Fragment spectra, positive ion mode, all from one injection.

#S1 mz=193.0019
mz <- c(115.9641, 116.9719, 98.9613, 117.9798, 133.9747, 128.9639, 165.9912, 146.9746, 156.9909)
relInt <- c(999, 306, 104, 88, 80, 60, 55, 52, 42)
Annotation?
Likely inorganic or metal-containing ion. (p = 0.80). RT 68 s. Collision energy 35.

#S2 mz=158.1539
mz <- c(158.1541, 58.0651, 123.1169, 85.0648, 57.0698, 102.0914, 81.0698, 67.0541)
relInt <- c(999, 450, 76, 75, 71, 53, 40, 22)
label <- c("C9H20NO+ (precursor)", "C3H8N+", "C9H15+ loss of H2O + NH3", "C5H9O+ loss of C4H11N", "C4H9+", "C5H12NO+ loss of C4H8", "C6H9+ loss of C3H11NO", "C5H7+ loss of C4H13NO")
Identity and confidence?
[M+H]+ of C9H19NO; best candidate, uncertain: 2,2,6,6-Tetramethyl-4-piperidinol, CC1(C)CC(O)CC(C)(C)N1. (p = 0.56). RT 70 s. Collision energy 35.
Ranked candidates for C9H19NO [M+H]+: 2,2,6,6-Tetramethyl-4-piperidinol, CC1(C)CC(O)CC(C)(C)N1, p=0.56 | something else, p=0.44

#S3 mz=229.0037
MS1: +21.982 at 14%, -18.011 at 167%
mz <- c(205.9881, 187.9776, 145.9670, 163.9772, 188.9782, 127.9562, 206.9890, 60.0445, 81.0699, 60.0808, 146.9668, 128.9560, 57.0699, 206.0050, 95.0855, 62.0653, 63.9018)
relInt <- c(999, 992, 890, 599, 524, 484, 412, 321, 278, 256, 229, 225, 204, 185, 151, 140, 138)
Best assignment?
Likely inorganic or metal-containing ion. A better scan would help confirm this. (p = 0.78). RT 70 s. Collision energy 35.

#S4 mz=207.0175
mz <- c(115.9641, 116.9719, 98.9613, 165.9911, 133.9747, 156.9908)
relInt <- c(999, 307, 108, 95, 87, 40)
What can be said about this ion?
Likely inorganic or metal-containing ion. (p = 0.80). RT 70 s. Collision energy 35.

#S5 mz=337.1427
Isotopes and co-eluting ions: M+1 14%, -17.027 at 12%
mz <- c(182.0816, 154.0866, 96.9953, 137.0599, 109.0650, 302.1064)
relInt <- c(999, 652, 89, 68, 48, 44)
label <- c("C9H12NO3+", "C8H12NO2+", "CH5O3S+", "C8H9O2+", "C7H9O+", "C13H20NO5S+ loss of H2O + NH3")
Best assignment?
Best ion formula, uncertain: C13H25N2O6S+. (p = 0.74). RT 72 s. Collision energy 35.

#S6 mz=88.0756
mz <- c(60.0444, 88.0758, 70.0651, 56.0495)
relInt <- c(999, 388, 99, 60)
label <- c("C2H6NO+ loss of C2H4", "C4H10NO+ (precursor)", "C4H8N+ loss of H2O", "C3H6N+ loss of CH4O")
Annotation?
Ion C4H10NO+, likely [M+H]+ of C4H9NO; structure open. (p = 0.77). RT 72 s. Collision energy 35.
Ranked candidates for C4H9NO [M+H]+: N-ethylacetamide, CCNC(C)=O, p=0.45 | Butyramide, CCCC(N)=O, p=0.08 | something else, p=0.47

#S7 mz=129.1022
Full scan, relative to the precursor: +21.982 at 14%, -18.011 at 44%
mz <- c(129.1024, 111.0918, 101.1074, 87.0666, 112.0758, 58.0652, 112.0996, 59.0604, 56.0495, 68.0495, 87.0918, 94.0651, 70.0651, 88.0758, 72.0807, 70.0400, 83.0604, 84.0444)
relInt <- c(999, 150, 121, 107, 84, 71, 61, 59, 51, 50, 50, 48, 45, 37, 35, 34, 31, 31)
label <- c("C6H13N2O+ (precursor)", "C6H11N2+ loss of H2O", "C5H13N2+ loss of CO", NA, "C6H10NO+ loss of NH3", "C3H8N+ loss of C3H5NO", NA, "C2H7N2+ loss of C4H6O", "C3H6N+ loss of C3H7NO", "C4H6N+ loss of C2H7NO", "C4H11N2+ loss of C2H2O", "C6H8N+ loss of H2O + NH3", "C4H8N+ loss of C2H5NO", "C4H10NO+ loss of C2H3N", "C4H10N+ loss of C2H3NO", NA, "C4H7N2+ loss of C2H6O", "C4H6NO+ loss of C2H7N")
Identity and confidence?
Ion C6H13N2O+, likely [M+H]+ of C6H12N2O; structure open. (p = 0.82). RT 73 s. Collision energy 35.
Ranked candidates for C6H12N2O [M+H]+: 3-(ethylhydrazinylidene)butan-2-one, CCNN=C(C)C(C)=O, p=0.35 | something else, p=0.65

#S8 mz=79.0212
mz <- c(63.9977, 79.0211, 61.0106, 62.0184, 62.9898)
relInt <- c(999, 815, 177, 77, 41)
label <- c(NA, "C2H7OS+ (precursor)", "C2H5S+ loss of H2O", NA, "CH3OS+ loss of CH4")
Identity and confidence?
[M+H]+ of C2H6OS: Dimethyl sulfoxide, C[S+](C)[O-]. (p = 0.90). RT 77 s. Collision energy 35.
Ranked candidates for C2H6OS [M+H]+: Dimethyl sulfoxide, C[S+](C)[O-], p=0.90 | something else, p=0.10

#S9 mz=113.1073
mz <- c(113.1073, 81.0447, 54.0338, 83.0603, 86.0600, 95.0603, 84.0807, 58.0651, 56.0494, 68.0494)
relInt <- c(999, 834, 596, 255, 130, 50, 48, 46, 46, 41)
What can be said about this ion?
Ion C6H13N2+, likely [M+H]+ of C6H12N2; structure open. The spectrum may be mixed. RT 81 s. Collision energy 35.

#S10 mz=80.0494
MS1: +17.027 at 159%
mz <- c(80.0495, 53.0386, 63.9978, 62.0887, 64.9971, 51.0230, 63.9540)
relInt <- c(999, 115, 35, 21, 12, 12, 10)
label <- c("C5H6N+ (precursor)", "C4H5+ loss of HCN", NA, NA, NA, "C4H3+ loss of CH3N", NA)
What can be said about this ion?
Composition C5H6N+; not identified further. A better scan would help confirm this. (p = 0.94). RT 83 s. Collision energy 35.

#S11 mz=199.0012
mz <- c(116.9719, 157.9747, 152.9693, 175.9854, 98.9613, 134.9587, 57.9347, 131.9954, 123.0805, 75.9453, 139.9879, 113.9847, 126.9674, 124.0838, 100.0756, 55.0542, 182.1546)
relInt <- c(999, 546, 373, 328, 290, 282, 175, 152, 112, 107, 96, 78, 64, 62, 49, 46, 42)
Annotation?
Likely inorganic or metal-containing ion. (p = 0.80). RT 85 s. Collision energy 35.

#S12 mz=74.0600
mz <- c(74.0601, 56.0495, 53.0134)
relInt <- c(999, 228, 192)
label <- c("C3H8NO+ (precursor)", "C3H6N+ loss of H2O", NA)
Identity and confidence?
Ion C3H8NO+, likely [M+H]+ of C3H7NO; structure open. (p = 0.98) The spectrum may be mixed. RT 85 s. Collision energy 35.
Ranked candidates for C3H7NO [M+H]+: N-Methylacetamide, CNC(C)=O, p=0.14 | Dimethylformamide, CN(C)C=O, p=0.11 | Propanamide, CCC(N)=O, p=0.05 | Oxazolidine, C1COCN1, p=0.04 | Acetone oxime, CC(C)=NO, p=0.03 | something else, p=0.63

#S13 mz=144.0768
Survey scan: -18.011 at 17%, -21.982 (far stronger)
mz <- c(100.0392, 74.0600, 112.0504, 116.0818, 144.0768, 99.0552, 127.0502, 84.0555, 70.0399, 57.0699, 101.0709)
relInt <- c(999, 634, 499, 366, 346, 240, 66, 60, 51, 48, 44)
label <- c("C4H6NO2+ loss of CH4N2", "C3H8NO+ loss of C2H2N2O", "C4H6N3O+ loss of CH4O", "C4H10N3O+ loss of CO", "C5H10N3O2+ (precursor)", "C4H7N2O+ loss of CH3NO", "C5H7N2O2+ loss of NH3", "C3H6N3+ loss of C2H4O2", NA, "C4H9+ loss of CHN3O2", "C4H9N2O+ loss of HNCO")
Annotation?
Ion C5H10N3O2+, likely [M+H]+ of C5H9N3O2; structure open. (p = 0.87). RT 88 s. Collision energy 35.

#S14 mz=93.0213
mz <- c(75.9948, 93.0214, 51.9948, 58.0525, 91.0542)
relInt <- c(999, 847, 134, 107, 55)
label <- c("C2H3ClN+ loss of NH3", "C2H6ClN2+ (precursor)", NA, NA, NA)
Annotation?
[M+H]+ of C2H5ClN2; best candidate, uncertain: N'-chloroethanimidamide, CC(N)=NCl. (p = 0.52). RT 90 s. Collision energy 35.
Ranked candidates for C2H5ClN2 [M+H]+: N'-chloroethanimidamide, CC(N)=NCl, p=0.52 | 2-chloroethanimidamide, N=C(N)CCl, p=0.16 | something else, p=0.32

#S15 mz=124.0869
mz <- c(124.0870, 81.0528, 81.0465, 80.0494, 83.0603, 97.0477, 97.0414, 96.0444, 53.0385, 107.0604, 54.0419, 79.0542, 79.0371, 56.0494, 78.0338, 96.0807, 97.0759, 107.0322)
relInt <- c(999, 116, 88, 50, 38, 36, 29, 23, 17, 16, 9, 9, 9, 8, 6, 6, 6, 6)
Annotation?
Composition C6H10N3+; not identified further. The spectrum may be mixed. RT 90 s. Collision energy 35.

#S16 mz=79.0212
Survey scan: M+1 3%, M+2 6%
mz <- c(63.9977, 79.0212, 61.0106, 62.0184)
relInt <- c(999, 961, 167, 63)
label <- c(NA, "C2H7OS+ (precursor)", "C2H5S+ loss of H2O", NA)
Annotation?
[M+H]+ of C2H6OS: Dimethyl sulfoxide, C[S+](C)[O-]. (p = 0.90). RT 91 s. Collision energy 35.
Ranked candidates for C2H6OS [M+H]+: Dimethyl sulfoxide, C[S+](C)[O-], p=0.90 | something else, p=0.10

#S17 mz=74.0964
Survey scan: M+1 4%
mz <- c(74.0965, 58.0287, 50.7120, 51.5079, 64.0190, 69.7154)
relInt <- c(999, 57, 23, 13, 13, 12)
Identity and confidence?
Composition C4H12N+; not identified further. A better scan would help confirm this. RT 92 s. Collision energy 35.

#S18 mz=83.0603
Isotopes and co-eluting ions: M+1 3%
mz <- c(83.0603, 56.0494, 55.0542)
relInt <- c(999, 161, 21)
label <- c("C4H7N2+ (precursor)", "C3H6N+ loss of HCN", NA)
Annotation?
Composition C4H7N2+; not identified further. Possibly formed in the source. (p = 1.00). RT 93 s. Collision energy 35.

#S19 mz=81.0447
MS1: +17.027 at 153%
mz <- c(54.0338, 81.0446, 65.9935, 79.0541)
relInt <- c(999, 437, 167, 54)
label <- c("C3H4N+ loss of HCN", "C4H5N2+ (precursor)", NA, NA)
Annotation?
Ion C4H5N2+, likely [M+H]+ of C4H4N2; structure open. (p = 0.90). RT 93 s. Collision energy 35.
Ranked candidates: Pyrimidine, c1cncnc1 as [M+H]+, p=0.15 | 1H-imidazol-5-ylmethanol, OCc1cnc[nH]1 as [M+H-H2O]+, p=0.07 | Pyrazine, c1cnccn1 as [M+H]+, p=0.03 | something else, p=0.75

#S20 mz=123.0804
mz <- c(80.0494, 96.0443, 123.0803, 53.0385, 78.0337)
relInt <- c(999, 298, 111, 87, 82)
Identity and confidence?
Best ion formula, uncertain: C8H11O+. The call may need more than this one scan. The spectrum may be mixed. RT 93 s. Collision energy 35.

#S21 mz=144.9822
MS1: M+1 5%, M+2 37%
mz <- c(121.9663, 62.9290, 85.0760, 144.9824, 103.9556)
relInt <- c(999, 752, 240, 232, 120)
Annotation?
Likely inorganic or metal-containing ion. A better scan would help confirm this. (p = 0.78). RT 100 s. Collision energy 35.

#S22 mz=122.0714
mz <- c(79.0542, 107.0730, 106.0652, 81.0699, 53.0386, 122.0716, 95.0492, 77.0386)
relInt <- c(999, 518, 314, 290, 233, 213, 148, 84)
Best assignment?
Ion C6H8N3+, likely [M+H]+ of C6H7N3; structure open. The spectrum may be mixed. RT 105 s. Collision energy 35.

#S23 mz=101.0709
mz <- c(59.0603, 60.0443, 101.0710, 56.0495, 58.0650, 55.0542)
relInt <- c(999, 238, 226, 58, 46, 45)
label <- c("C2H7N2+ loss of C2H2O", "C2H6NO+ loss of C2H3N", "C4H9N2O+ (precursor)", "C3H6N+ loss of CH3NO", "C3H8N+ loss of HNCO", NA)
What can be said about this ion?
Ion C4H9N2O+, likely [M+H]+ of C4H8N2O; structure open. Class: Carboxylic acids and derivatives. (p = 0.80) The spectrum may be mixed. RT 106 s. Collision energy 35.
Ranked candidates for C4H8N2O [M+H]+: N-(1-aminoethylidene)acetamide, CC(=O)N=C(C)N, p=0.10 | N-(methyliminomethyl)acetamide, CN=CNC(C)=O, p=0.05 | something else, p=0.85

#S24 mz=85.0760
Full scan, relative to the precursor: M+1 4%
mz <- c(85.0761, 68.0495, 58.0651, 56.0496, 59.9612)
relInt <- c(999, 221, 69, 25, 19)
label <- c("C4H9N2+ (precursor)", "C4H6N+ loss of NH3", "C3H8N+ loss of HCN", "C3H6N+ loss of CH3N", NA)
Best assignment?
Ion C4H9N2+, likely [M+H]+ of C4H8N2; structure open. (p = 0.71). RT 111 s. Collision energy 35.
Ranked candidates for C4H8N2 [M+H]+: 4-aminobutanenitrile, N#CCCCN, p=0.09 | 2-methylpropane-1,3-diimine, CC(C=N)C=N, p=0.04 | something else, p=0.87

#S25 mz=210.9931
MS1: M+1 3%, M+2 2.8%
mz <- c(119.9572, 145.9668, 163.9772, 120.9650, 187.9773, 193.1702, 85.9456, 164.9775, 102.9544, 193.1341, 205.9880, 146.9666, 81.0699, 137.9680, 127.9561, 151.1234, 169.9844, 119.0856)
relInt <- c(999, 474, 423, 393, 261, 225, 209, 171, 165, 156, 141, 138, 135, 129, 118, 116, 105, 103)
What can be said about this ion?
Likely inorganic or metal-containing ion. (p = 0.80). RT 113 s. Collision energy 35.

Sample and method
Sample origin: Homo sapiens
Acquired on: Thermo Orbitrap Fusion Lumos Tribrid
Study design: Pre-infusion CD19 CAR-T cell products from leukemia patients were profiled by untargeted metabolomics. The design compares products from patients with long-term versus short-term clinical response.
This injection: method: HILIC positive mode; clinical group: leukemia; material: pre-infusion CD19 CAR-T cells; outcome: Long term responders; sample source: CAR-T cells
Title: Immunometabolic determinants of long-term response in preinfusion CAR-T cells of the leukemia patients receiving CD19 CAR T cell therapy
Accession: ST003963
